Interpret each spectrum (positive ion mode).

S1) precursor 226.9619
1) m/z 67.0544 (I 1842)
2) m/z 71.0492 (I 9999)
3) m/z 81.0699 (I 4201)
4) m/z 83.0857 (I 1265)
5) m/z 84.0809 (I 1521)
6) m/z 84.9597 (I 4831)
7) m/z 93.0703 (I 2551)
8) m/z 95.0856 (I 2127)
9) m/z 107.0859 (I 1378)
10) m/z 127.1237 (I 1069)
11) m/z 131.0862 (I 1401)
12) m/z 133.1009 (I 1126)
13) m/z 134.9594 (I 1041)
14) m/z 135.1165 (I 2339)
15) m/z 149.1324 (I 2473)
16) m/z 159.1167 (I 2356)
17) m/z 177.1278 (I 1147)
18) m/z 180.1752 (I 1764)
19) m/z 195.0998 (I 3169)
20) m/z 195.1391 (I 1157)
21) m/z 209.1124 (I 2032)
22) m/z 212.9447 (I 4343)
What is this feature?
Not annotated. The spectrum may be mixed. Eluted at 709 s. Collision energy 32.

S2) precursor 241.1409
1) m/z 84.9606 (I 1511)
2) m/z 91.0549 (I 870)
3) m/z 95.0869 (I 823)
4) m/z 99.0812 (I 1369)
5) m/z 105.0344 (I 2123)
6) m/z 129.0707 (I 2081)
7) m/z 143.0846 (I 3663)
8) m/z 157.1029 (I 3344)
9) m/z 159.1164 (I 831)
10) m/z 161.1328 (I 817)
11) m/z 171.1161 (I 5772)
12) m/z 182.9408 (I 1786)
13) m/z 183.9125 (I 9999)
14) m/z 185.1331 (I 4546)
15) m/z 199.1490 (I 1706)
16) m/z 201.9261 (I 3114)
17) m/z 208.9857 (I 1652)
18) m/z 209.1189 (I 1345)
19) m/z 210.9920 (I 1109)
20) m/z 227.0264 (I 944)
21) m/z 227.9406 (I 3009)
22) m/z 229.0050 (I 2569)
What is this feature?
Unassigned. The spectrum may be mixed. Eluted at 710 s. Collision energy 32.

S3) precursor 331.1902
1) m/z 81.0697 (I 1647) "C6H9+"
2) m/z 93.0697 (I 1120) "C7H9+"
3) m/z 105.0694 (I 1060) "C8H9+"
4) m/z 117.0698 (I 1117) "C9H9+"
5) m/z 129.0697 (I 1322) "C10H9+"
6) m/z 131.0854 (I 1506) "C10H11+"
7) m/z 143.0859 (I 1683) "C11H11+"
8) m/z 145.1010 (I 1127) "C11H13+"
9) m/z 157.1015 (I 1443) "C12H13+"
10) m/z 159.0806 (I 1581) "C11H11O+"
11) m/z 171.0811 (I 1103) "C12H11O+"
12) m/z 171.1172 (I 1743) "C13H15+"
13) m/z 183.1170 (I 1266) "C14H15+"
14) m/z 187.1118 (I 1482) "C13H15O+"
15) m/z 201.1269 (I 1814) "C14H17O+"
16) m/z 219.1334 (I 1160)
17) m/z 237.1270 (I 1423) "C17H17O+ (loss of C3H10O3)"
18) m/z 277.1572 (I 1071)
19) m/z 281.1907 (I 1888)
20) m/z 295.1671 (I 1467)
21) m/z 299.2019 (I 9999)
22) m/z 313.1802 (I 9037) "C20H25O3+ (loss of H2O)"
Which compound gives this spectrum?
The ion is C20H27O4+. Estimated probability 1.00. The spectrum may be mixed. Eluted at 711 s. Collision energy 32.

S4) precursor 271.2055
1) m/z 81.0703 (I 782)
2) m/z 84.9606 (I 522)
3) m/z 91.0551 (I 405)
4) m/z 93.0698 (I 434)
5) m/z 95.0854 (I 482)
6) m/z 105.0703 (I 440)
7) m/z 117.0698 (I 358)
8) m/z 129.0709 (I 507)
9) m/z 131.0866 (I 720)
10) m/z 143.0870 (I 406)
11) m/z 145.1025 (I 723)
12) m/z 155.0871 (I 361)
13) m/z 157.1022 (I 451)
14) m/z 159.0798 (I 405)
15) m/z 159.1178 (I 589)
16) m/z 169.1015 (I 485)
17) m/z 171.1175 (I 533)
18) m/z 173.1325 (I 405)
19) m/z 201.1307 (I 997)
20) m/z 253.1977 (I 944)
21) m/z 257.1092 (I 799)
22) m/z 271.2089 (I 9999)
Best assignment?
Fragments with one fitting formula: 173.1325 C13H17+, 171.1175 C13H15+, 169.1015 C13H13+, 117.0698 C9H9+, 105.0703 C8H9+, 95.0854 C7H11+, 93.0698 C7H9+, 81.0703 C6H9+. Eluted at 711 s. Collision energy 32.

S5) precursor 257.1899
1) m/z 84.9601 (I 374)
2) m/z 117.0697 (I 352) "C9H9+"
3) m/z 129.0706 (I 798) "C10H9+"
4) m/z 131.0857 (I 619) "C10H11+"
5) m/z 141.0699 (I 316) "C11H9+"
6) m/z 143.0851 (I 283) "C11H11+"
7) m/z 145.1013 (I 674) "C11H13+"
8) m/z 157.1013 (I 344) "C12H13+"
9) m/z 159.0798 (I 657) "C11H11O+ (loss of C7H14)"
10) m/z 159.1161 (I 384) "C12H15+ (loss of C6H10O)"
11) m/z 169.1019 (I 710) "C13H13+ (loss of C5H12O)"
12) m/z 171.1167 (I 345) "C13H15+ (loss of C5H10O)"
13) m/z 173.0956 (I 438) "C12H13O+ (loss of C6H12)"
14) m/z 173.1324 (I 424) "C13H17+ (loss of C5H8O)"
15) m/z 183.1171 (I 774) "C14H15+ (loss of C4H10O)"
16) m/z 187.1108 (I 756)
17) m/z 197.1313 (I 296)
18) m/z 213.1634 (I 397) "C16H21+ (loss of C2H4O)"
19) m/z 229.1963 (I 381)
20) m/z 239.1815 (I 1086)
21) m/z 242.9286 (I 671)
22) m/z 257.1887 (I 9999) "C18H25O+ precursor"
Best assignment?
The ion is C18H25O+. Estimated probability 1.00. Eluted at 711 s. Collision energy 32.

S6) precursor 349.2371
1) m/z 72.9375 (I 1623)
2) m/z 81.0704 (I 2269) "C6H9+"
3) m/z 90.0917 (I 1630)
4) m/z 93.0710 (I 1821) "C7H9+"
5) m/z 95.0857 (I 2658) "C7H11+"
6) m/z 107.0865 (I 1812) "C8H11+"
7) m/z 145.1011 (I 1471) "C11H13+"
8) m/z 157.1031 (I 1705)
9) m/z 169.1038 (I 1702)
10) m/z 171.1195 (I 1634)
11) m/z 201.1306 (I 1777)
12) m/z 281.1843 (I 1415)
13) m/z 299.2007 (I 9999) "C20H27O2+ (loss of CH6O2)"
14) m/z 313.1777 (I 1543)
15) m/z 317.2112 (I 4724) "C20H29O3+ (loss of CH4O)"
16) m/z 331.2254 (I 2800)
17) m/z 335.1013 (I 2472)
Annotation?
The ion is C21H33O4+. A better scan would help confirm this. Estimated probability 0.90. Eluted at 711 s. Collision energy 32.

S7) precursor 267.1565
1) m/z 57.0703 (I 456) "C4H9+"
2) m/z 79.0543 (I 456) "C6H7+"
3) m/z 84.9592 (I 1005)
4) m/z 183.1173 (I 580)
5) m/z 185.1342 (I 673)
6) m/z 197.1327 (I 581)
7) m/z 211.1465 (I 825)
8) m/z 220.9669 (I 470)
9) m/z 222.8844 (I 724)
10) m/z 235.1307 (I 8197) "C12H20NaO3+ (loss of CH4O)"
11) m/z 235.2076 (I 3979)
12) m/z 249.1462 (I 1614) "C13H22NaO3+ (loss of H2O)"
13) m/z 250.1785 (I 1611)
14) m/z 267.1575 (I 9999) "C13H24NaO4+ precursor"
What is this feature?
Likely formula C13H24O4 ([M+Na]+, ion C13H24NaO4+). A better scan would help confirm this. Estimated probability 0.79. Eluted at 711 s. Collision energy 32.
Structure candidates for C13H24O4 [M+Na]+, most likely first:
  12% Brassylic acid, O=C(O)CCCCCCCCCCCC(=O)O
  88% something else

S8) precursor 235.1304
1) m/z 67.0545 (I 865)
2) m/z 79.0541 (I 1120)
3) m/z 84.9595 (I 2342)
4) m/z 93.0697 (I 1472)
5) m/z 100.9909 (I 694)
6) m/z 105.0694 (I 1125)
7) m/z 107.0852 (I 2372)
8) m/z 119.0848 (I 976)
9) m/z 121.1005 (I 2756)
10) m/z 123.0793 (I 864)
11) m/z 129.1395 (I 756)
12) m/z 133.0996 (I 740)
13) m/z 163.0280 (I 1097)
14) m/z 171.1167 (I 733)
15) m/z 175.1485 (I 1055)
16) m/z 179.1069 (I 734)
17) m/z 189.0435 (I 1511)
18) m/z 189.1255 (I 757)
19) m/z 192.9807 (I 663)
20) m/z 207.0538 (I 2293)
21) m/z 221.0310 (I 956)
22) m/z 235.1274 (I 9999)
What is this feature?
Losses from the precursor: CH2O2 to 189.1255. Fragments with one fitting formula: 107.0852 C8H11+, 105.0694 C8H9+, 93.0697 C7H9+, 79.0541 C6H7+, 67.0545 C5H7+. Eluted at 712 s. Collision energy 32.

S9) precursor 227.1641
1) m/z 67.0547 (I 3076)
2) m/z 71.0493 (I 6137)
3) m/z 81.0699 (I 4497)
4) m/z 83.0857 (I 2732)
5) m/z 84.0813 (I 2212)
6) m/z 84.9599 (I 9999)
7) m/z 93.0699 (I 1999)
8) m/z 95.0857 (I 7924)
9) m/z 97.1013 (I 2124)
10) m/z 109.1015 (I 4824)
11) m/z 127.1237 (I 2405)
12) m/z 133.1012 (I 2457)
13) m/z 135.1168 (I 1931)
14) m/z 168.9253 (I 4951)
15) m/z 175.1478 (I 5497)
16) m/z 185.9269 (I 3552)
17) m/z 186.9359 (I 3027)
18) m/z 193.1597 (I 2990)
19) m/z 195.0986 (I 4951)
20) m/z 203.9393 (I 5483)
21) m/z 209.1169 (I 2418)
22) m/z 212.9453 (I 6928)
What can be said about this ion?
Fragments with one fitting formula: 135.1168 C10H15+, 109.1015 C8H13+, 97.1013 C7H13+, 95.0857 C7H11+, 93.0699 C7H9+, 83.0857 C6H11+, 81.0699 C6H9+, 71.0493 C4H7O+, 67.0547 C5H7+. The spectrum may be mixed. Eluted at 712 s. Collision energy 32.

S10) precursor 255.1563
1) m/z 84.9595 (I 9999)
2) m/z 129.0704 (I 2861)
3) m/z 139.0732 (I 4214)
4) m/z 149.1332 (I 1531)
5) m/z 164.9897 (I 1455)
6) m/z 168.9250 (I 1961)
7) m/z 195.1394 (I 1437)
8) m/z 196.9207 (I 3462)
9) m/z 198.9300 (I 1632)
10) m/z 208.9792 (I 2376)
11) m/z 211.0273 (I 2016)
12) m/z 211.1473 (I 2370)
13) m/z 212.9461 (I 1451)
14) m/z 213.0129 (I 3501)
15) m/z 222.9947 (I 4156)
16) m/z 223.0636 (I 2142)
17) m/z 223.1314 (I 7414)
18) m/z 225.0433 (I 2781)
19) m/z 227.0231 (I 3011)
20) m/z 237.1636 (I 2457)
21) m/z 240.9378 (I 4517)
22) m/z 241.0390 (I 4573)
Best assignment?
Losses from the precursor: CH4O to 223.1314. The spectrum may be mixed. Eluted at 713 s. Collision energy 32.

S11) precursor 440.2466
1) m/z 67.0539 (I 855) "C5H7+"
2) m/z 102.0379 (I 1509) "C4H8NS+"
3) m/z 117.0703 (I 1153) "C9H9+"
4) m/z 131.0165 (I 1202) "C5H7O2S+"
5) m/z 131.0859 (I 2185) "C10H11+"
6) m/z 132.0115 (I 1268) "C4H6NO2S+"
7) m/z 133.1027 (I 1079)
8) m/z 145.1023 (I 1193)
9) m/z 148.0434 (I 9999) "C5H10NO2S+"
10) m/z 171.1164 (I 995) "C13H15+"
11) m/z 185.0971 (I 1050) "C13H13O+"
12) m/z 187.1110 (I 1031) "C13H15O+"
13) m/z 199.1118 (I 920) "C14H15O+"
14) m/z 219.1303 (I 979)
15) m/z 257.1911 (I 1300) "C18H25O+"
16) m/z 275.2013 (I 5253) "C18H27O2+"
17) m/z 283.2062 (I 2129) "C20H27O+"
18) m/z 301.2165 (I 8730) "C20H29O2+"
19) m/z 319.2315 (I 1083) "C17H35O3S+"
20) m/z 335.2072 (I 1125)
21) m/z 422.2341 (I 2986)
22) m/z 440.2468 (I 5175) "C23H38NO5S+ precursor"
Which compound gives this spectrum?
The ion is C23H38NO5S+. A better scan would help confirm this. Estimated probability 0.97. Eluted at 713 s. Collision energy 32.

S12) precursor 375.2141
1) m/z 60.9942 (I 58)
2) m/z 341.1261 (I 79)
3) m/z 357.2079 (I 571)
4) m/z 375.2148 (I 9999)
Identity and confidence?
Tentative composition C20H32NaO5+. Eluted at 713 s. Collision energy 32.

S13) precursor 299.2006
1) m/z 81.0701 (I 406) "C6H9+"
2) m/z 95.0856 (I 424) "C7H11+"
3) m/z 105.0703 (I 420) "C8H9+"
4) m/z 129.0695 (I 1199) "C10H9+"
5) m/z 131.0855 (I 603) "C10H11+"
6) m/z 143.0861 (I 653) "C11H11+"
7) m/z 145.1009 (I 536) "C11H13+"
8) m/z 155.0858 (I 642) "C12H11+"
9) m/z 157.1012 (I 771) "C12H13+"
10) m/z 169.1011 (I 866) "C13H13+"
11) m/z 171.1166 (I 1039) "C13H15+"
12) m/z 183.1167 (I 887) "C14H15+"
13) m/z 185.1331 (I 503) "C14H17+"
14) m/z 197.1330 (I 550) "C15H17+"
15) m/z 201.1287 (I 462)
16) m/z 237.1634 (I 412) "C18H21+ (loss of C2H6O2)"
17) m/z 239.1810 (I 1577)
18) m/z 253.1986 (I 512)
19) m/z 263.1780 (I 547)
20) m/z 281.1891 (I 1455)
21) m/z 285.1559 (I 658)
22) m/z 299.2004 (I 9999) "C20H27O2+ precursor"
What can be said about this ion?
The ion is C20H27O2+. Estimated probability 1.00. Eluted at 713 s. Collision energy 32.

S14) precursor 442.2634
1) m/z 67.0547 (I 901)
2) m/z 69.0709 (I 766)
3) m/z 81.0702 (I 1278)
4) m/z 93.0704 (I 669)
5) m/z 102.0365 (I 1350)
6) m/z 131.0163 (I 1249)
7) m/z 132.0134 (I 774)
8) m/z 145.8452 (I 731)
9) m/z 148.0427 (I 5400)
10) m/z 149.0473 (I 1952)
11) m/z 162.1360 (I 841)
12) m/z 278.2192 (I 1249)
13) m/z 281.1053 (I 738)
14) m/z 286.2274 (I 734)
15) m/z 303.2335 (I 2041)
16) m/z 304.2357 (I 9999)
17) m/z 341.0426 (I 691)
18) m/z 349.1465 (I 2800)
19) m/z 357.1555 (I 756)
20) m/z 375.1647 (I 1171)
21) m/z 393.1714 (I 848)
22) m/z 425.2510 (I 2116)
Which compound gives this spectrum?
The ion is C23H40NO5S+. A better scan would help confirm this. Some main peaks are unassigned, so the spectrum may be mixed. Eluted at 713 s. Collision energy 32.

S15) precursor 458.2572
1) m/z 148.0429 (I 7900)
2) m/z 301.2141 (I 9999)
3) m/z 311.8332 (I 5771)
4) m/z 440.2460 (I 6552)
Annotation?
Tentative composition C23H40NO6S+. Eluted at 714 s. Collision energy 32.

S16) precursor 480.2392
1) m/z 94.0642 (I 1063)
2) m/z 121.0645 (I 841) "C8H9O+"
3) m/z 132.0800 (I 1398) "C9H10N+"
4) m/z 189.1522 (I 2515) "C13H19N+•"
5) m/z 200.1428 (I 9999) "C14H18N+"
6) m/z 246.1496 (I 3610) "C15H20NO2+"
7) m/z 283.1183 (I 827) "C14H19O6+"
8) m/z 310.1392 (I 1306)
9) m/z 315.1961 (I 1500)
10) m/z 353.2019 (I 2888) "C19H31NO3S+•"
11) m/z 354.2105 (I 1013) "C19H32NO3S+"
12) m/z 434.2796 (I 1383)
13) m/z 462.2347 (I 1072)
Which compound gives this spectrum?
Likely formula C23H39NO6S ([M+Na]+, ion C23H39NNaO6S+). A better scan would help confirm this. Estimated probability 0.86. Eluted at 714 s. Collision energy 32.

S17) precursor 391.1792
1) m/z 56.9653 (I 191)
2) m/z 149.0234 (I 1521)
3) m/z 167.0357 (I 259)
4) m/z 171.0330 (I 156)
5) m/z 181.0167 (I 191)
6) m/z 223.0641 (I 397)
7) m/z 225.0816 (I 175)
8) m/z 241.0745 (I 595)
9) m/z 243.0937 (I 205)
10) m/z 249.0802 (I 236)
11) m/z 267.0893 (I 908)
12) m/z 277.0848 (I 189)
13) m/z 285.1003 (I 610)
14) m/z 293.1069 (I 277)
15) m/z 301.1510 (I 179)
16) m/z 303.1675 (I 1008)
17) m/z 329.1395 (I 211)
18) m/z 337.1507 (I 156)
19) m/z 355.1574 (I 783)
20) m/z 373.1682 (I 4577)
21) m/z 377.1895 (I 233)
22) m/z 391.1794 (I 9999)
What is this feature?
Losses from the precursor: H2O to 373.1682, 2 H2O to 355.1574. Eluted at 715 s. Collision energy 32.

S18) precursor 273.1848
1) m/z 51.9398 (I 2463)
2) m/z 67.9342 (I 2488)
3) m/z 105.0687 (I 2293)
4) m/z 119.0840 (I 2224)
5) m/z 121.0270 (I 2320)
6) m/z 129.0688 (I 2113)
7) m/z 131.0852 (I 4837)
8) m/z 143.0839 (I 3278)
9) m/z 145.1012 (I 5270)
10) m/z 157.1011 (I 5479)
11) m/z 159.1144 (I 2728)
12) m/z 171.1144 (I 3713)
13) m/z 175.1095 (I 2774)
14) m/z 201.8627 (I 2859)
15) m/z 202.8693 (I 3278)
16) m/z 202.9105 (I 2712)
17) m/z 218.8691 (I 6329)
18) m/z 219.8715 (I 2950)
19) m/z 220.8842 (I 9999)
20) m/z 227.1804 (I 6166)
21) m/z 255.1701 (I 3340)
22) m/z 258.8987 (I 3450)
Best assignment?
Losses from the precursor: CH2O2 to 227.1804. Fragments with one fitting formula: 157.1011 C12H13+, 145.1012 C11H13+, 131.0852 C10H11+. The spectrum may be mixed. Eluted at 715 s. Collision energy 32.

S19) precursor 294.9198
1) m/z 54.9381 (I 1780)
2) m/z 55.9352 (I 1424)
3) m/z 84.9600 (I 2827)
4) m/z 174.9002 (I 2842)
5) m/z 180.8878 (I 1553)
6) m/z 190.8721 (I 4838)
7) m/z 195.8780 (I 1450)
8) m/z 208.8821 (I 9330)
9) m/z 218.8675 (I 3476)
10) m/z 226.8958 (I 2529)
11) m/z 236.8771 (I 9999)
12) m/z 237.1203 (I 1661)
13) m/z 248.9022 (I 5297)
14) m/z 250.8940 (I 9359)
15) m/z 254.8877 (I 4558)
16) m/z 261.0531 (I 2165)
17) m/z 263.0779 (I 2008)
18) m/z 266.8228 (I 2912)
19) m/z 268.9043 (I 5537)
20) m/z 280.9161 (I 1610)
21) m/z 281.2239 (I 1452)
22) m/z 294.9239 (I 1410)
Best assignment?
Likely inorganic or metal-containing ion. Estimated probability 0.80. Eluted at 715 s. Collision energy 32.

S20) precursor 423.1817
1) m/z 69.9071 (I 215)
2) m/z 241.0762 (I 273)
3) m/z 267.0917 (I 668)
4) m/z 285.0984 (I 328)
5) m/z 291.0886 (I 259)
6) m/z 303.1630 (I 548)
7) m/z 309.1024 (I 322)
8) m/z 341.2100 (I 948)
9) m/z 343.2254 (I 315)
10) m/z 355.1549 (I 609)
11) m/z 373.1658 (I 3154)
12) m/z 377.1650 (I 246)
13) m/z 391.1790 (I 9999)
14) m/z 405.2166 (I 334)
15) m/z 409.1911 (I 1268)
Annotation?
Tentative composition C18H27N6O4S+. Another ion of the same compound would help confirm this. Some main peaks are unassigned, so the spectrum may be mixed. The spectrum may be mixed. Eluted at 715 s. Collision energy 32.

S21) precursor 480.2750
1) m/z 189.1499 (I 513)
2) m/z 200.1426 (I 2116) "C14H18N+"
3) m/z 203.7570 (I 359)
4) m/z 246.1483 (I 732) "C15H20NO2+"
5) m/z 434.2750 (I 424)
6) m/z 480.2742 (I 9999) "C29H38NO5+ precursor"
Which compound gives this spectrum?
Likely formula C29H37NO5 ([M+H]+, ion C29H38NO5+). A better scan would help confirm this. Estimated probability 0.70. Eluted at 716 s. Collision energy 32.

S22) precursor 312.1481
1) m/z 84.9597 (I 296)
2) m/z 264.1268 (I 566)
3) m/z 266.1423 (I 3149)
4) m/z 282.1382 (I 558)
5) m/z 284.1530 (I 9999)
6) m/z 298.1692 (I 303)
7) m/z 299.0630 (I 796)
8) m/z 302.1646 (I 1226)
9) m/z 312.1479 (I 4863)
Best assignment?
Likely calcium adduct ion: CaC14H26NO4+. Estimated probability 0.62. Eluted at 716 s. Collision energy 32.

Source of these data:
Organism or sample type: Homo sapiens
MS platform: Thermo Q Exactive HF-X Orbitrap
Preparation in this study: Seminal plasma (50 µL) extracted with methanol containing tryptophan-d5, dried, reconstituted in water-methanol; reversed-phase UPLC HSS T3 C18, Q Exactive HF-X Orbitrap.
Birth outcome: Live birth
Clinical group: normal semen quality
Material: seminal plasma
Sample: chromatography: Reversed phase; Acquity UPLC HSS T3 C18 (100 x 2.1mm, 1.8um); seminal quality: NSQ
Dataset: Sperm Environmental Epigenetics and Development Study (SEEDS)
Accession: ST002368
